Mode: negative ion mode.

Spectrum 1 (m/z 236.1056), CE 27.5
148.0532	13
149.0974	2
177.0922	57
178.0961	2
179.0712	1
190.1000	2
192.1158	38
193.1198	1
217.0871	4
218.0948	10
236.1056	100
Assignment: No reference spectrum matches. Candidate ion formulas, none certain: C9H19NO4P- (87% of fragment height). Precursor loses H2O to 218.0948, CO2 to 192.1158.

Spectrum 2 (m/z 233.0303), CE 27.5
59.0137	100	C2H3O2-
67.9450	11
69.0346	15	C4H5O-
71.0138	63	C3H3O2-
72.9933	32	C2HO3-
81.0346	15	C5H5O-
83.0137	16	C4H3O2-
83.0506	15	C5H7O-
85.0295	25	C4H5O2-
87.0087	19	C3H3O3-
92.0504	61
96.9604	26
96.9696	15
97.0294	25	C5H5O2-
99.0088	29	C4H3O3-
100.0407	23
108.0221	17	C6H4O2-•
109.0297	33	C6H5O2-
111.0090	20	C5H3O3-
129.0197	35	C5H5O4-
135.0091	23
143.0348	35	C6H7O4-
145.0086	45
153.0190	27	C7H5O4-
171.0668	14
173.0457	12
188.9981	28
189.0766	12
214.9653	52
227.1683	14
Assignment: C8H9O8-; most likely C8H10O8 as [M-H]-. No structure assigned.

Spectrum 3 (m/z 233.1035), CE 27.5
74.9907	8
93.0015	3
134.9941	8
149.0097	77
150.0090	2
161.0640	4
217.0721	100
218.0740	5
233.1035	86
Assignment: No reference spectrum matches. Candidate ion formulas, none certain: C11H21OS2- (70% of fragment height).

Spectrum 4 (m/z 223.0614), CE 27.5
65.0033	3	C4HO-
67.0190	1	C4H3O-
68.9982	5	C3HO2-
81.0348	2	C5H5O-
83.0139	1
85.0661	2
95.0503	1
109.0295	1
109.0660	3	C7H9O-
111.0087	1
111.0453	16	C6H7O2-
124.0167	1
125.0245	1
125.0606	1
133.0660	3	C9H9O-
135.0454	2	C8H7O2-
139.0400	1
149.0610	1
151.0767	8	C9H11O2-
152.0115	1
153.0194	1	C7H5O4-
153.0555	2	C8H9O3-
159.0456	1	C10H7O2-
162.0323	1
176.9834	1
177.0559	7	C10H9O3-
178.9986	4
179.0350	4	C9H7O4-
179.0716	3	C10H11O3-
179.1070	2
195.0663	8	C10H11O4-
203.0354	2
205.0508	8	C11H9O4-
206.0223	4
221.0457	32
223.0613	100	C11H11O5- precursor
Assignment: Composition C11H11O5-; not identified further.

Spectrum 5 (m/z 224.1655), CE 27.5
65.0032	2	C4HO-
93.0346	5	C6H5O-
136.9880	4
153.1289	2	C10H17O-
157.0384	2
177.0423	1
197.2406	1
224.1657	100	C13H22NO2- precursor
Assignment: Tentative composition C13H22NO2-.

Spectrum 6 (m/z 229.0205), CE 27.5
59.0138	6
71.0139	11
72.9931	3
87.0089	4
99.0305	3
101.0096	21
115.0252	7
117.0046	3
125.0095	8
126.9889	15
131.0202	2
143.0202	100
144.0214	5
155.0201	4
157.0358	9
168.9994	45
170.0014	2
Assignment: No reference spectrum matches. Formula: undetermined. Precursor loses C2H4O2 to 168.9994, C3H2O3 to 143.0202.

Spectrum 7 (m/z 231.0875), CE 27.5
79.9574	7
80.0265	3
83.0501	2
95.0503	2
97.0659	3	C6H9O-
123.0817	40	C8H11O-
125.0973	41	C8H13O-
143.1079	8	C8H15O2-
151.0766	19	C9H11O2-
169.0871	63	C9H13O3-
170.0907	2
178.9986	1
187.0973	6	C9H15O4-
191.0005	8
213.0768	2
231.0874	100	C10H15O6- precursor
Assignment: Likely the lipid FA 10:2;O4 (C10H16O6, [M-H]-).

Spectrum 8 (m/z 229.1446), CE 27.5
165.1285	1
167.1443	43	C11H19O-
168.1477	1
185.1544	1
211.1340	54	C12H19O3-
212.1380	1
229.1445	100	C12H21O4- precursor
Assignment: [M-H]- of C12H22O4; a weak lead is Dodecanedioic acid, O=C(O)CCCCCCCCCCC(=O)O or something close to it.
Chance of each structure for C12H22O4 [M-H]-: Dodecanedioic acid, O=C(O)CCCCCCCCCCC(=O)O: 56%; not listed: 44%

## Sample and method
Species named by the depositors: Callistemon rigidus
MS platform: Q Exactive
Study: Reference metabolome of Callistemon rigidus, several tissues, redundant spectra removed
